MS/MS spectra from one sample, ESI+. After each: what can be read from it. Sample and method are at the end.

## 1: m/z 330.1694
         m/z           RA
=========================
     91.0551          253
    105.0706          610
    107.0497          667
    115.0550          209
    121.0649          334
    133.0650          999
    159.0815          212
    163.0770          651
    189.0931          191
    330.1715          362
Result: [M+NH4]+ of C19H20O4; a weak lead is c1cc(OCC2CO2)ccc1Cc1ccc(OCC2CO2)cc1 or something close to it. Class: Benzene and substituted derivatives. (p = 0.56). RT 10.0 min.
Possible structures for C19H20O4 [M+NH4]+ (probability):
- c1cc(OCC2CO2)ccc1Cc1ccc(OCC2CO2)cc1 0.30
- c1ccc(OCC2CO2)c(Cc2ccccc2OCC2CO2)c1 0.12
- c1ccc(OCC2CO2)c(Cc2ccc(OCC3CO3)cc2)c1 0.07
- other 0.51

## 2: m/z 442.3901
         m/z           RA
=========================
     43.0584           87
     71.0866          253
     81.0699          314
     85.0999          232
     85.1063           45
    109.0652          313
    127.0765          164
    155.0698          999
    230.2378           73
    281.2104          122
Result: Tentatively DINCH, CC(C)CCCCCCOC(=O)C1CCCCC1C(=O)OCCCCCCC(C)C (C26H48O4, [M+NH4]+). (p = 0.64). RT 10.1 min.
Possible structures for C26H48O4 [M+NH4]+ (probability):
- DINCH, CC(C)CCCCCCOC(=O)C1CCCCC1C(=O)OCCCCCCC(C)C 0.64
- bis(3,5,5-trimethylhexyl) cyclohexane-1,2-dicarboxylate, CC(CCOC(=O)C1CCCCC1C(=O)OCCC(C)CC(C)(C)C)CC(C)(C)C 0.10
- dinonyl cyclohexane-1,2-dicarboxylate, CCCCCCCCCOC(=O)C1CCCCC1C(=O)OCCCCCCCCC 0.05
- bis(2,6-dimethylheptyl) cyclohexane-1,2-dicarboxylate, CC(C)CCCC(C)COC(=O)C1CCCCC1C(=O)OCC(C)CCCC(C)C 0.04
- bis(4-methyloctyl) (1R,2S)-cyclohexane-1,2-dicarboxylate, CCCCC(C)CCCOC(=O)C1CCCCC1C(=O)OCCCC(C)CCCC 0.04
- other 0.13

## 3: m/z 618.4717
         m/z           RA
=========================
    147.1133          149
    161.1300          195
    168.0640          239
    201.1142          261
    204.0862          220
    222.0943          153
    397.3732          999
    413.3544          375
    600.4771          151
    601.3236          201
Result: [M+H]+ of C37H63NO6; a weak lead is CCC(CCC(C)C1CCC2C3CC=C4CC(OC5OC(CO)C(O)C(O)C5NC(C)=O)CCC4(C)C3CCC12C)C(C)C or something close to it. Class: Steroids and steroid derivatives. This scan alone may not settle the call. (p = 0.51). RT 10.2 min.
Possible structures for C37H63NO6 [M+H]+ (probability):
- CCC(CCC(C)C1CCC2C3CC=C4CC(OC5OC(CO)C(O)C(O)C5NC(C)=O)CCC4(C)C3CCC12C)C(C)C 0.34
- other 0.66

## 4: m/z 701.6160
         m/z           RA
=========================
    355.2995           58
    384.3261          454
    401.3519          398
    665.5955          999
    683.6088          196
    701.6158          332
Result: Neutral losses: H2O to 683.6088, 2 H2O to 665.5955. [M+H]+ of C44H80N2O4; a weak lead is CCCCCCC(O)CCCCCCCCCCC(=O)NCc1cccc(CNC(=O)CCCCCCCCCCC(O)CCCCCC)c1 or something close to it. (p = 0.55). RT 10.0 min.
Possible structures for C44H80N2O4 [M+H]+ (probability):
- CCCCCCC(O)CCCCCCCCCCC(=O)NCc1cccc(CNC(=O)CCCCCCCCCCC(O)CCCCCC)c1 0.55
- CCCCCCC(O)CCCCCCCCCCC(=O)NCc1ccc(CNC(=O)CCCCCCCCCCC(O)CCCCCC)cc1 0.05
- other 0.40

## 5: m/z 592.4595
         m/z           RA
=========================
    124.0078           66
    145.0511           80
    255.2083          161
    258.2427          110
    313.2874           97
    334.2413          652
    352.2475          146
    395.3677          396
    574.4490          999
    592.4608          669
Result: Neutral losses: H2O to 574.4490. Ion formula probably C32H66NO6S+. (p = 0.58). RT 10.1 min.
Possible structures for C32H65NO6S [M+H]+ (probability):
- CC(C)CCCCCCCCCCCC(O)C(CS(=O)(=O)O)NC(=O)C(O)CCCCCCCCCCC(C)C 0.49
- other 0.51

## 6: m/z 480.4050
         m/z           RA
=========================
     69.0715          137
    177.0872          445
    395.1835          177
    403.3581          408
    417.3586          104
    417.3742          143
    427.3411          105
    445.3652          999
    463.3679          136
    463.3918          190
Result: Ion formula probably C29H54NO4+. (p = 0.84). RT 10.0 min.

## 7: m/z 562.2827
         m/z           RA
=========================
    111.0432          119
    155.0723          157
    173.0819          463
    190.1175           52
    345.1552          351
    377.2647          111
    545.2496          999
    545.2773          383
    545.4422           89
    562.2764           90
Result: Ion formula probably C26H44NO12+. RT 10.0 min.

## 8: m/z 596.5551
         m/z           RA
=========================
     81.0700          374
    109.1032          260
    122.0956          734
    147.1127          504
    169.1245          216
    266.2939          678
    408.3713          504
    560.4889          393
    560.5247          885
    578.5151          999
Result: By mass alone: 147.1127 C6H15N2O2+, 81.0700 C6H9+. Formula: undetermined. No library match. RT 10.1 min.

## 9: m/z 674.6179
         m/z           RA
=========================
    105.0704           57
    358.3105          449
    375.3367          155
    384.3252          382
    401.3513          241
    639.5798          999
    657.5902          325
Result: Neutral losses: NH3 to 657.5902, H2O + NH3 to 639.5798. Ion formula probably C42H80N3O3+. Another ion of the same compound would help confirm this. (p = 0.73). RT 10.1 min.

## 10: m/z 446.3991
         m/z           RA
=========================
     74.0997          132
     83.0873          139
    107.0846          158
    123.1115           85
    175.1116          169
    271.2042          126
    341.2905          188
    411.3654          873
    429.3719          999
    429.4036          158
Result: Neutral losses: NH3 to 429.3719. The ion is C29H52NO2+. RT 10.0 min.

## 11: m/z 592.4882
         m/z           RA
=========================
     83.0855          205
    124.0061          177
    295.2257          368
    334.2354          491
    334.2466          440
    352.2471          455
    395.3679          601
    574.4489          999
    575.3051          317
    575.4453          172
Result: By mass alone: 83.0855 C6H11+. Formula: undetermined. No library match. RT 10.1 min.

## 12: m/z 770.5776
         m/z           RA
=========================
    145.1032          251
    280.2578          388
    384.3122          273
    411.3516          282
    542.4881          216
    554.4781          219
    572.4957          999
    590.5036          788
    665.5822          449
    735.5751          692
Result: A weak lead: HexCer 37:3;O4, C43H79NO10, [M+H]+. (p = 0.70). RT 10.1 min.

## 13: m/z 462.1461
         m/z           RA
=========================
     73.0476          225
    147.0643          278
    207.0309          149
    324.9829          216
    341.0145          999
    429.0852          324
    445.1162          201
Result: Likely siloxane background ion. (p = 0.95). RT 10.1 min.

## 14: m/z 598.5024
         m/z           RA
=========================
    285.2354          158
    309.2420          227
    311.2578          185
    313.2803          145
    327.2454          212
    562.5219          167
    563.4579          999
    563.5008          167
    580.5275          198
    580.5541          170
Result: Ion formula probably C35H68NO6+. This scan alone may not settle the call. RT 10.1 min.

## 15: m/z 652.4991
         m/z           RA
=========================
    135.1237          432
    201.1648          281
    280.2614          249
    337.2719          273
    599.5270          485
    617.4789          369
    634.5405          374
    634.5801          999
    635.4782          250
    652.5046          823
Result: Formula: undetermined. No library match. RT 10.1 min.

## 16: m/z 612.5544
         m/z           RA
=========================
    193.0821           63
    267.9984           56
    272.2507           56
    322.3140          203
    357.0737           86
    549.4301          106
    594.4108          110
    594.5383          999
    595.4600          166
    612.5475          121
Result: Ion formula probably C37H74NO5+. RT 10.1 min.

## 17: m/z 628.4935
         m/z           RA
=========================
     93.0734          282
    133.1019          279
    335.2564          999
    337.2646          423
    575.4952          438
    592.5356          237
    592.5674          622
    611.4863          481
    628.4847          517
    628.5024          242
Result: Ion formula probably C39H66NO5+. RT 10.2 min.

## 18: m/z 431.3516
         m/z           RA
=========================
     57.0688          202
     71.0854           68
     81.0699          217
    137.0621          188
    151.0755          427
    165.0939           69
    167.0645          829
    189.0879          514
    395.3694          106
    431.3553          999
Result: Ion formula probably C28H47O3+. RT 10.1 min.

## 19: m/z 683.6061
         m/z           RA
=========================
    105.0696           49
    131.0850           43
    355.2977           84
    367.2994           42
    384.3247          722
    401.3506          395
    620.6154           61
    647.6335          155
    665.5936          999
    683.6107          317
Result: Neutral losses: H2O to 665.5936. Candidate ion formulas, none certain: C39H79N4O5+ (82% of fragment height). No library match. RT 10.2 min.

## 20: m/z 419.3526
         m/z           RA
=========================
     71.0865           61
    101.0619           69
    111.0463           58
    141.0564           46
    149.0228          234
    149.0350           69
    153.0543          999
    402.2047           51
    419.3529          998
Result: Ion formula probably C27H47O3+. The call may need more than this one scan. (p = 0.59). RT 10.0 min.
Possible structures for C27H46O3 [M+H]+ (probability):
- 7alpha,25-dihydroxycholesterol, CC(CCCC(C)(C)O)C1CCC2C3C(O)C=C4CC(O)CCC4(C)C3CCC12C 0.07
- cholestan-6-oxo-3,5-diol (LMST01010126), CC(C)CCCC(C)C1CCC2C3CC(=O)C4(O)CC(O)CCC4(C)C3CCC12C 0.06
- CC(C)CCCC(C)C1CCC2C3C=CC4(OO)CC(O)CCC4(C)C3CCC12C 0.03
- cholest-5-ene-3beta,7alpha,26-triol, CC(CO)CCCC(C)C1CCC2C3C(O)C=C4CC(O)CCC4(C)C3CCC12C 0.03
- CC(C)CCCC(C)C1CCC2C3C(O)C=C4CC(O)C(O)CC4(C)C3CCC12C 0.03
- other 0.78

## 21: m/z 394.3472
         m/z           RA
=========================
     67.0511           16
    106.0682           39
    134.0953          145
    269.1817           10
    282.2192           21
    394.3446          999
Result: Ion formula probably C28H44N+. This scan alone may not settle the call. RT 10.1 min.

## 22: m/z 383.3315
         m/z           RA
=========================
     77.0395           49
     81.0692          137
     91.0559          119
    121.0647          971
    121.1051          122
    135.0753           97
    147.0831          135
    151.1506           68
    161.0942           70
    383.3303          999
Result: Ion formula probably C27H43O+. The call may need more than this one scan. (p = 0.80). RT 10.1 min.

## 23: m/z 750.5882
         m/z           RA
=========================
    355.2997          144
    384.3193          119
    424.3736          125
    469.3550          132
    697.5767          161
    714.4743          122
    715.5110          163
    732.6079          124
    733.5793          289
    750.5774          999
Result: Ion formula probably C44H80NO8+. RT 10.0 min.

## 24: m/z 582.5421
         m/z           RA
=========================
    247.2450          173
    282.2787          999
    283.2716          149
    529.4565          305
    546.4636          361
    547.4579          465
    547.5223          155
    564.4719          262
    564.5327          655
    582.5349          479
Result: Neutral losses: H2O to 564.5327. Formula: undetermined. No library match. RT 10.0 min.

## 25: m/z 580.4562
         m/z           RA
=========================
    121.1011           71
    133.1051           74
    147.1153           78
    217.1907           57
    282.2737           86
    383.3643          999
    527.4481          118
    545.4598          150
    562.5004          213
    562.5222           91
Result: The ion is C34H62NO6+. RT 10.1 min.

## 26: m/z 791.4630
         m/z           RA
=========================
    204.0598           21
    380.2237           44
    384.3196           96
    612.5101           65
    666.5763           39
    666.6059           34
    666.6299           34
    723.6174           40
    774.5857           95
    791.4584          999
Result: Formula: undetermined. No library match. RT 10.1 min.

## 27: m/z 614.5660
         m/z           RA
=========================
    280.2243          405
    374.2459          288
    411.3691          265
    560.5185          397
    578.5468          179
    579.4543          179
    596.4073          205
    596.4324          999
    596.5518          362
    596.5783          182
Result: Neutral losses: 2 H2O to 578.5468. Formula: undetermined. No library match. RT 10.0 min.

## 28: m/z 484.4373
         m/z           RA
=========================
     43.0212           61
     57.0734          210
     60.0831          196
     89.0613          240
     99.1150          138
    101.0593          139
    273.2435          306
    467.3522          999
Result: Ion formula probably C29H58NO4+. RT 10.1 min.

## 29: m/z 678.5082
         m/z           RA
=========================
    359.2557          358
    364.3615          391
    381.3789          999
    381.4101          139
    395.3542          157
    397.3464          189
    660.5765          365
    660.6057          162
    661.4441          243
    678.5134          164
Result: Ion formula probably C43H68NO5+. This scan alone may not settle the call. RT 10.2 min.

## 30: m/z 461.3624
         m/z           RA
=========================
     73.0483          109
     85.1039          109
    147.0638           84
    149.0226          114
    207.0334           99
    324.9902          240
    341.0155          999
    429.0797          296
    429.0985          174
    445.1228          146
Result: Likely siloxane background ion. (p = 0.95). RT 10.1 min.

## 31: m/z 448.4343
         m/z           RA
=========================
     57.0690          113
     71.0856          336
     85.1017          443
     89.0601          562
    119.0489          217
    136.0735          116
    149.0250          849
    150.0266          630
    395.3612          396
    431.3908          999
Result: Ion formula probably C26H58NO4+. This scan alone may not settle the call. RT 10.1 min.

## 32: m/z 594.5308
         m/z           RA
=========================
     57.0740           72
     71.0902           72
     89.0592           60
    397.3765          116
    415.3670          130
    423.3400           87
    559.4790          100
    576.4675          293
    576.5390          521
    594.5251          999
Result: By mass alone: 89.0592 C4H9O2+. Formula: undetermined. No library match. RT 10.0 min.

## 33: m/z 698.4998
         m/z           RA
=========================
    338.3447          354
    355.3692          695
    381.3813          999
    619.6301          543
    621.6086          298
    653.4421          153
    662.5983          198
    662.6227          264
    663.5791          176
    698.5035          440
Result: Neutral losses: C2H7N to 653.4421. Ion formula probably C42H68NO7+. This scan alone may not settle the call. Some main peaks are unassigned, so the spectrum may be mixed. RT 10.1 min.

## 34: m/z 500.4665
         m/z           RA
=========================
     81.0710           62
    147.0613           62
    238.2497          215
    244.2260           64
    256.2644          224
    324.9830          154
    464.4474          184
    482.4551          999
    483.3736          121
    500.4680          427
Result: Neutral losses: H2O to 482.4551, 2 H2O to 464.4474. A weak lead: Cer 30:0;O3, C30H61NO4, [M+H]+. This scan alone may not settle the call. (p = 0.54). RT 10.1 min.

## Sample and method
Source given for the study: unidentified soil organisms
MS platform: TripleTOF 5600
Method: positive mode, TripleTOF 5600
Material: soil
Title: Nitrogen deposition soil samples
